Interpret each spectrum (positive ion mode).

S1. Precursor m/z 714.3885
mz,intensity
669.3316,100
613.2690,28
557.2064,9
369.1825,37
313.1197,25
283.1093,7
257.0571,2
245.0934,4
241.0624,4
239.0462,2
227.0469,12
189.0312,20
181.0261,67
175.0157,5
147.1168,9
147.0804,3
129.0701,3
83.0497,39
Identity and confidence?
Losses from the precursor: C2H7N to 669.3316. Small ions: 147.1168 C11H15+, 83.0497 C5H7O+. No formula scored well. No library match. Elutes at 816 s.

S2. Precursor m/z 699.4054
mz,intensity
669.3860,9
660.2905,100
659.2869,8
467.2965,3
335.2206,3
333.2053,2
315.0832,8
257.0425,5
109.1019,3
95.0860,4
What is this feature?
Ion formula probably C38H60NaO10+. This scan alone may not settle the call. Some main peaks are unassigned, so the spectrum may be mixed. Elutes at 818 s.

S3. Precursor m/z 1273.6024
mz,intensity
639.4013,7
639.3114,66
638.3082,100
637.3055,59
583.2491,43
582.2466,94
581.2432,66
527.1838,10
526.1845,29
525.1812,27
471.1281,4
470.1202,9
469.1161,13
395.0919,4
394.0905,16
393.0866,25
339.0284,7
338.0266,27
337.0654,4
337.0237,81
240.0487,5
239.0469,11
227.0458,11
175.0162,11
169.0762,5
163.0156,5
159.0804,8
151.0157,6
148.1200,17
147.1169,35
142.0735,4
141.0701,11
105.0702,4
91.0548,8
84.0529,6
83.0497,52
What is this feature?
Possibly a dimer of the ion at 637.3055. Small ions: 159.0804 C11H11O+, 147.1169 C11H15+, 141.0701 C11H9+, 91.0548 C7H7+, 83.0497 C5H7O+. No formula scored well. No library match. Elutes at 815 s.

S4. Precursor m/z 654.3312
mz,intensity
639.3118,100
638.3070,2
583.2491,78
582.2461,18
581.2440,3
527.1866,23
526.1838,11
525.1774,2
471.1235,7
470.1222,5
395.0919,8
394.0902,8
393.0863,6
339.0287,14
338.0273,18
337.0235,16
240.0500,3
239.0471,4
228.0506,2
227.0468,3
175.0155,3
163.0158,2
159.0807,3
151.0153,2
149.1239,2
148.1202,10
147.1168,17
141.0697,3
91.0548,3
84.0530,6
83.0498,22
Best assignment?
Ion formula probably C33H54NO8P2+. This scan alone may not settle the call. (p = 0.78). Elutes at 812 s.
Peak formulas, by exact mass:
- 83.0498: C5H7O+
- 147.1168: C11H15+
- 337.0235: C11H15O8P2+
- 338.0273: C18H12O3P2+•
- 393.0863: C15H23O8P2+
- 583.2491: C28H43NO8P2+•
- 639.3118: C32H51NO8P2+•

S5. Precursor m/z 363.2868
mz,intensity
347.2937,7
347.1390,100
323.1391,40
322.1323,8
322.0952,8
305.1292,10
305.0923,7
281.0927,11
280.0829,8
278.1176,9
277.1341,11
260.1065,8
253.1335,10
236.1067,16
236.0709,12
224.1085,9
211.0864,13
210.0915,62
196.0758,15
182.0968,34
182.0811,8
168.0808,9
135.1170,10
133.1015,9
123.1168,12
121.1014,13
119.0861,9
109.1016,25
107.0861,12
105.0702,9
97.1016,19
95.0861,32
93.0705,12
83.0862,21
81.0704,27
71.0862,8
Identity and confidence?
Small ions: 135.1170 C10H15+, 133.1015 C10H13+, 123.1168 C9H15+, 121.1014 C9H13+, 119.0861 C9H11+, 109.1016 C8H13+, 107.0861 C8H11+, 105.0702 C8H9+, 97.1016 C7H13+, 95.0861 C7H11+, 93.0705 C7H9+, 83.0862 C6H11+, 81.0704 C6H9+, 71.0862 C5H11+. No formula scored well. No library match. Elutes at 800 s.

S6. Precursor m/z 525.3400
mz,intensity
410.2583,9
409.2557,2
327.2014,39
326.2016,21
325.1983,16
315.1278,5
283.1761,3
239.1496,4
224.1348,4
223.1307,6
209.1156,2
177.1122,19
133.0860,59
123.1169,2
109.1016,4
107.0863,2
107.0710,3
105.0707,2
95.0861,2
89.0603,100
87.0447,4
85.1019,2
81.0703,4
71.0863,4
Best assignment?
Small ions: 133.0860 C6H13O3+, 89.0603 C4H9O2+. Ranked ion formulas (unconfirmed): C27H50NaO8+ 0.21. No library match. Elutes at 808 s.

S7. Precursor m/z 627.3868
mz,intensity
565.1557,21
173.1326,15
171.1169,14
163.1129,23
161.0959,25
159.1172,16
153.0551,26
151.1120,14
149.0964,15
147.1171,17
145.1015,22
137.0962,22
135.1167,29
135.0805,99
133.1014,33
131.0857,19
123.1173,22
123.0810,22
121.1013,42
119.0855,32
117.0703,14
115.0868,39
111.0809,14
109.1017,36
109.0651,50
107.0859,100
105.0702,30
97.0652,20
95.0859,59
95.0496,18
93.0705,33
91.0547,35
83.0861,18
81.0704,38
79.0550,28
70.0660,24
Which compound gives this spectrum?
Small ions: 173.1326 C13H17+, 171.1169 C13H15+, 159.1172 C12H15+, 153.0551 C8H9O3+, 151.1120 C10H15O+, 149.0964 C10H13O+, 147.1171 C11H15+, 145.1015 C11H13+, 137.0962 C9H13O+, 135.1167 C10H15+, 135.0805 C9H11O+, 133.1014 C10H13+, 131.0857 C10H11+, 123.1173 C9H15+, 123.0810 C8H11O+, 121.1013 C9H13+, 119.0855 C9H11+, 117.0703 C9H9+, 115.0868 C5H11N2O+, 111.0809 C7H11O+, 109.1017 C8H13+, 109.0651 C7H9O+, 107.0859 C8H11+, 105.0702 C8H9+, 97.0652 C6H9O+, 95.0859 C7H11+, 95.0496 C6H7O+, 93.0705 C7H9+, 91.0547 C7H7+, 83.0861 C6H11+, 81.0704 C6H9+. No formula scored well. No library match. Elutes at 800 s.

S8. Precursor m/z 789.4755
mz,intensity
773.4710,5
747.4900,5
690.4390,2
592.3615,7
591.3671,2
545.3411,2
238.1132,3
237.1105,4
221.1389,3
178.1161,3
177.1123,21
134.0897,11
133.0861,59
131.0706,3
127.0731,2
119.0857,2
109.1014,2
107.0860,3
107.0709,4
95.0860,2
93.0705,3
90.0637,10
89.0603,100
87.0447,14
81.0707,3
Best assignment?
Ion formula probably C42H70NaO12+. This ion alone may not settle the call. (p = 0.73). Elutes at 802 s.
Peak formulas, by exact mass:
- 87.0447: C4H7O2+

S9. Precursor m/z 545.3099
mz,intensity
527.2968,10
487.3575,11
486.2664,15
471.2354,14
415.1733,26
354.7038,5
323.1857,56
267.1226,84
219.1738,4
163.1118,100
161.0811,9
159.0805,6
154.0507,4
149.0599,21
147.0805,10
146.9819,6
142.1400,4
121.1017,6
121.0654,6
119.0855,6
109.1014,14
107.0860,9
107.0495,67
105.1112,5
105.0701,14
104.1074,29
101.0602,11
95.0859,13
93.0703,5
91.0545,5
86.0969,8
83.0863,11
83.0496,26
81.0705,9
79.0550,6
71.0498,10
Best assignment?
Tentatively CC(C)(C)c1cc(CCC(=O)OCC(CO)(CO)COC(=O)CCc2ccc(O)c(C(C)(C)C)c2)ccc1O (C31H44O8, [M+H]+). Class: Benzene and substituted derivatives. (p = 0.70). Elutes at 813 s.
Ranked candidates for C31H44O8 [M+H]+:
- CC(C)(C)c1cc(CCC(=O)OCC(CO)(CO)COC(=O)CCc2ccc(O)c(C(C)(C)C)c2)ccc1O (70%)
- none of these (30%)
Peak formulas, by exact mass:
- 71.0498: C4H7O+
- 79.0550: C6H7+
- 81.0705: C6H9+
- 83.0496: C5H7O+
- 83.0863: C6H11+
- 91.0545: C7H7+
- 93.0703: C7H9+
- 95.0859: C7H11+
- 101.0602: C5H9O2+
- 105.0701: C8H9+
- 107.0495: C7H7O+
- 107.0860: C8H11+
- 109.1014: C8H13+
- 119.0855: C9H11+
- 121.0654: C8H9O+
- 121.1017: C9H13+
- 147.0805: C10H11O+
- 149.0599: C9H9O2+
- 159.0805: C11H11O+
- 161.0811: C7H13O4+
- 163.1118: C11H15O+
- 267.1226: C14H19O5+
- 323.1857: C18H27O5+

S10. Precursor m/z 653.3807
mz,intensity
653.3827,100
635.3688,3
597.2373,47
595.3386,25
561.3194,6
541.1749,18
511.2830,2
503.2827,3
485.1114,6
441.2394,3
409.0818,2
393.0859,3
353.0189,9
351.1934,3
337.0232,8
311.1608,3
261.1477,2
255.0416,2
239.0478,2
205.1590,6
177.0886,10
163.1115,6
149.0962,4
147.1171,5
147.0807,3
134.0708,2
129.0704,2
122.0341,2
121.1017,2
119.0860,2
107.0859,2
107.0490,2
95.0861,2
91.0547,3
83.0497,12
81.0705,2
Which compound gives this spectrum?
Small ions: 149.0962 C10H13O+, 147.1171 C11H15+, 91.0547 C7H7+, 83.0497 C5H7O+. No formula scored well. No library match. Elutes at 804 s.

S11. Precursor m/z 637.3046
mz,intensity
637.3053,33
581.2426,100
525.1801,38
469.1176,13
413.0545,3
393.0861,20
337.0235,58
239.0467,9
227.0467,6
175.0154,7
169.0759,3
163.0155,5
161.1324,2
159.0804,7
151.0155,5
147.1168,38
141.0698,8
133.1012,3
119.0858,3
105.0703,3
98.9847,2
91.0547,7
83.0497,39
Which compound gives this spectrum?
Ion formula probably C33H51O8P2+. (p = 0.66). Elutes at 814 s.
Ranked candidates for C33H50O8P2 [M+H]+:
- CC(C)(C)c1ccc(OP2(=O)OCC3(CO2)COP(=O)(Oc2ccc(C(C)(C)C)cc2C(C)(C)C)OC3)c(C(C)(C)C)c1 (49%)
- none of these (51%)
Peak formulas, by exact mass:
- 83.0497: C5H7O+
- 91.0547: C7H7+
- 141.0698: C11H9+
- 147.1168: C11H15+
- 151.0155: C4H8O4P+
- 159.0804: C11H11O+
- 163.0155: C5H8O4P+
- 175.0154: C6H8O4P+
- 227.0467: C10H12O4P+
- 239.0467: C11H12O4P+
- 337.0235: C11H15O8P2+
- 393.0861: C15H23O8P2+
- 469.1176: C21H27O8P2+ (C12H24 lost)
- 525.1801: C25H35O8P2+ (C8H16 lost)
- 581.2426: C29H43O8P2+ (C4H8 lost)
- 637.3053: C33H51O8P2+ precursor

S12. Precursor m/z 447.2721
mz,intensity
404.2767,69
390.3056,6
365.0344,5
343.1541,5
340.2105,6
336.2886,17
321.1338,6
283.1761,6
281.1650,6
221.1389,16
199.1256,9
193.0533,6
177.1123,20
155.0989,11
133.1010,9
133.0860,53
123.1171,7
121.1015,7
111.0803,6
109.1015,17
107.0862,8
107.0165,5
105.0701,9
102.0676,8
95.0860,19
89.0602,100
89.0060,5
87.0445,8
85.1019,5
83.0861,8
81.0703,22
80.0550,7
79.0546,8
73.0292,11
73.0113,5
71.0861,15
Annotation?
Ion formula probably C26H39O6+. This scan alone may not settle the call. (p = 0.52). Elutes at 801 s.
Peak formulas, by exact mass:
- 71.0861: C5H11+
- 73.0292: C3H5O2+
- 79.0546: C6H7+
- 81.0703: C6H9+
- 83.0861: C6H11+
- 85.1019: C6H13+
- 87.0445: C4H7O2+
- 95.0860: C7H11+
- 105.0701: C8H9+
- 107.0862: C8H11+
- 109.1015: C8H13+
- 111.0803: C7H11O+
- 121.1015: C9H13+
- 123.1171: C9H15+
- 133.1010: C10H13+
- 321.1338: C17H21O6+ (C9H18 lost)

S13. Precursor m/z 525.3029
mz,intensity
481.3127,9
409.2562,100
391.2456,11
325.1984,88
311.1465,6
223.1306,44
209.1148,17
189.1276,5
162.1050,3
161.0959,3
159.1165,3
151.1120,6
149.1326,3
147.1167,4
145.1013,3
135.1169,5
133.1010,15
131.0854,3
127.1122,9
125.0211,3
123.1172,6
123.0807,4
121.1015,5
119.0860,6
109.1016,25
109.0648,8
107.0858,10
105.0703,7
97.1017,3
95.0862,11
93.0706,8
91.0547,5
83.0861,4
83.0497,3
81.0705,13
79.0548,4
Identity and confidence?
Small ions: 151.1120 C10H15O+, 133.1010 C10H13+, 127.1122 C8H15O+, 123.1172 C9H15+, 121.1015 C9H13+, 119.0860 C9H11+, 109.1016 C8H13+, 109.0648 C7H9O+, 107.0858 C8H11+, 105.0703 C8H9+, 95.0862 C7H11+, 93.0706 C7H9+, 91.0547 C7H7+, 81.0705 C6H9+. Ranked ion formulas (unconfirmed): C26H46NaO9+ 0.09. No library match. Elutes at 805 s.

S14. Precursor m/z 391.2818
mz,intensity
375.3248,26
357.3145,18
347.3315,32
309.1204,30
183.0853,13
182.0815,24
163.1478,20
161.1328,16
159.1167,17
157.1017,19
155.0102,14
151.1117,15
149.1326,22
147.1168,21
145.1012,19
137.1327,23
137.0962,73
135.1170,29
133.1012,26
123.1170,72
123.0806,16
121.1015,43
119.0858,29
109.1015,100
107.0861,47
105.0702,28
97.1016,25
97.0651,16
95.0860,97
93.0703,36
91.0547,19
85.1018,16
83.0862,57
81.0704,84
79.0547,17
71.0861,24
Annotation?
Small ions: 161.1328 C12H17+, 159.1167 C12H15+, 157.1017 C12H13+, 151.1117 C10H15O+, 149.1326 C11H17+, 147.1168 C11H15+, 145.1012 C11H13+, 137.1327 C10H17+, 137.0962 C9H13O+, 135.1170 C10H15+, 133.1012 C10H13+, 123.1170 C9H15+, 123.0806 C8H11O+, 121.1015 C9H13+, 119.0858 C9H11+, 109.1015 C8H13+, 107.0861 C8H11+, 105.0702 C8H9+, 97.1016 C7H13+, 97.0651 C6H9O+, 95.0860 C7H11+, 93.0703 C7H9+, 91.0547 C7H7+, 85.1018 C6H13+, 83.0862 C6H11+, 81.0704 C6H9+, 79.0547 C6H7+, 71.0861 C5H11+. Ranked ion formulas (unconfirmed): C22H40NaO4+ 0.11. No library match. Elutes at 819 s.

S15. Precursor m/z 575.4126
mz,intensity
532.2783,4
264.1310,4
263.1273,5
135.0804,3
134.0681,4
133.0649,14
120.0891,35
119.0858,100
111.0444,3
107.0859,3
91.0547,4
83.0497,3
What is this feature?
Ion formula probably C29H60NaO9+. This ion alone may not settle the call. (p = 0.67). Elutes at 817 s.
Peak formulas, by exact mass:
- 119.0858: C9H11+
- 133.0649: C9H9O+

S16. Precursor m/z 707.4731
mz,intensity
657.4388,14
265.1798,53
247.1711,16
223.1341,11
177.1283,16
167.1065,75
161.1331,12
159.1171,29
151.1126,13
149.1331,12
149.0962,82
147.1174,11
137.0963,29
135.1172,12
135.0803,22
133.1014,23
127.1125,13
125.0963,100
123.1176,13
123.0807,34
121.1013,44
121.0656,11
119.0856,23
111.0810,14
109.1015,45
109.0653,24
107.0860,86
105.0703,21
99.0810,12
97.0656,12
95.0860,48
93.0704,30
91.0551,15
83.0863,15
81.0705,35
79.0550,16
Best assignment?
The ion is C40H67O10+. (p = 0.93). Elutes at 818 s.
Ranked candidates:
- Nigericin, COC1CC(CC2CCC(C)C(C(C)C(=O)O)O2)OC2(OC(C)(C3CCC(C)(C4OC(C5OC(O)(CO)C(C)CC5C)CC4C)O3)CC2C)C1C as [M+H-H2O]+ (30%)
- COC1CC(CC2CCC(C)C(C(C)C(=O)O)O2)OC2(OC(C)(C3CCC(C)(C4OC(C5OC(C=O)C(C)CC5C)CC4C)O3)CC2C)C1C as [M+H]+ (14%)
- Abierixin, COC1CC(CC(O)CCC(C)C=C(C)C(=O)O)OC2(OC(C)(C3CCC(C)(C4OC(C5OC(O)(CO)C(C)CC5C)CC4C)O3)CC2C)C1C as [M+H-H2O]+ (5%)
- none of these (51%)
Peak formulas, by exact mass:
- 79.0550: C6H7+
- 81.0705: C6H9+
- 83.0863: C6H11+
- 91.0551: C7H7+
- 93.0704: C7H9+
- 95.0860: C7H11+
- 97.0656: C6H9O+
- 99.0810: C6H11O+
- 105.0703: C8H9+
- 107.0860: C8H11+
- 109.0653: C7H9O+
- 109.1015: C8H13+
- 111.0810: C7H11O+
- 119.0856: C9H11+
- 121.0656: C8H9O+
- 121.1013: C9H13+
- 123.0807: C8H11O+
- 123.1176: C9H15+
- 125.0963: C8H13O+
- 127.1125: C8H15O+
- 133.1014: C10H13+
- 135.0803: C9H11O+
- 135.1172: C10H15+
- 137.0963: C9H13O+
- 147.1174: C11H15+
- 149.0962: C10H13O+
- 149.1331: C11H17+
- 151.1126: C10H15O+
- 159.1171: C12H15+
- 161.1331: C12H17+
- 167.1065: C10H15O2+
- 177.1283: C12H17O+
- 223.1341: C13H19O3+
- 265.1798: C16H25O3+
- 657.4388: C39H61O8+ (CH6O2 lost)

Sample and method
Organism listed for the study: Streptomyces
MS platform: Q Exactive
Sample: extract: methanol
Data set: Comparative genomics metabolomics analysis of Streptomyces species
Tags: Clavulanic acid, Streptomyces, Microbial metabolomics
